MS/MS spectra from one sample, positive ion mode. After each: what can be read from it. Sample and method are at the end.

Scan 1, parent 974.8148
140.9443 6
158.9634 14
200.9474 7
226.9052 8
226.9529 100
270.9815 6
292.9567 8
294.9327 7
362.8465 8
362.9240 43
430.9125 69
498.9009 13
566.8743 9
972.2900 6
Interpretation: Probably not a sample metabolite as such: salt cluster ion, C14H14O28Na15+. Confidence 0.65. tR 714 s.

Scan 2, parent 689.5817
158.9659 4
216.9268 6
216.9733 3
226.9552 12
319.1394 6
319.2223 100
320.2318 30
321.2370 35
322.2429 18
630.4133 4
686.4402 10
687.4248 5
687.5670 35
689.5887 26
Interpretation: C45H78NaO3+; most likely C45H78O3 as [M+Na]+. No structure assigned. Class: Steroids and steroid derivatives. Confidence 0.74. tR 717 s.
Structure candidates for C45H78O3 [M+Na]+, most likely first: CCCCCC=CC=CC(O)CCCCCCCC(=O)OC1CCC2(C)C(CCC3C2CCC2(C)C(C(C)CCCC(C)C)CCC32)C1 (in silico) (0.07); CCCCCC(O)C=CC=CCCCCCCCC(=O)OC1CCC2(C)C(CCC3C2CCC2(C)C(C(C)CCCC(C)C)CCC32)C1 (in silico) (0.04); none of these (0.89)
Peak formulas, by exact mass: 321.2370 = C18H34NaO3+

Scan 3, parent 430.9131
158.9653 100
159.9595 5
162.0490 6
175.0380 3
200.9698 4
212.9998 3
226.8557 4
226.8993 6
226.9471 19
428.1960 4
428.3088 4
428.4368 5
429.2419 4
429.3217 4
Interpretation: Likely inorganic or metal-containing ion. Confidence 0.80. tR 727 s.

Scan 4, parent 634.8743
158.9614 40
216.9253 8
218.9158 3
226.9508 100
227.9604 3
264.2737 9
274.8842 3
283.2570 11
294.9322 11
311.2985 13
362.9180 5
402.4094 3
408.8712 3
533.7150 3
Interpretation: Likely inorganic or metal-containing ion. Confidence 0.80. tR 729 s.

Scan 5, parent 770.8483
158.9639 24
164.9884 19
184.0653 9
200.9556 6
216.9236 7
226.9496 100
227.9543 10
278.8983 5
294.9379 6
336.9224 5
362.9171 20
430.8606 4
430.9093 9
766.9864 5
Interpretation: Probably not a sample metabolite as such: salt cluster ion, C11H7O18F6Na10+. Confidence 0.90. tR 739 s.

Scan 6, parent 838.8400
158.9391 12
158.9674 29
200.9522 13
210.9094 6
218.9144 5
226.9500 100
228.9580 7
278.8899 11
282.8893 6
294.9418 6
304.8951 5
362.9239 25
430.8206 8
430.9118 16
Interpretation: Probably not a sample metabolite as such: salt cluster ion, C12H8O20F6Na11+. Confidence 0.89. tR 739 s.

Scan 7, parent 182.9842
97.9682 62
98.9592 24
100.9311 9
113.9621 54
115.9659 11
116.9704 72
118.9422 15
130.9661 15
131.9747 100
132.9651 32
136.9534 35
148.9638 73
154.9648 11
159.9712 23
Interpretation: Likely inorganic or metal-containing ion. Confidence 0.80. tR 745 s.

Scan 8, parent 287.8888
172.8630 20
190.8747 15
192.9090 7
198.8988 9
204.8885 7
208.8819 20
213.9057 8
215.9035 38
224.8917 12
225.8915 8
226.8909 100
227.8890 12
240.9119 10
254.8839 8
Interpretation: Likely inorganic or metal-containing ion. Confidence 0.80. tR 751 s.

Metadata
Source given for the study: animalia
Instrument: maXis
Preparation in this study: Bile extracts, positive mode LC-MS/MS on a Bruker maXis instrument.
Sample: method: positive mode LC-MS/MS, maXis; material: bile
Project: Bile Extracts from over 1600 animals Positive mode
Tags: Bile Acids, Animals, Bile Salts
Accession: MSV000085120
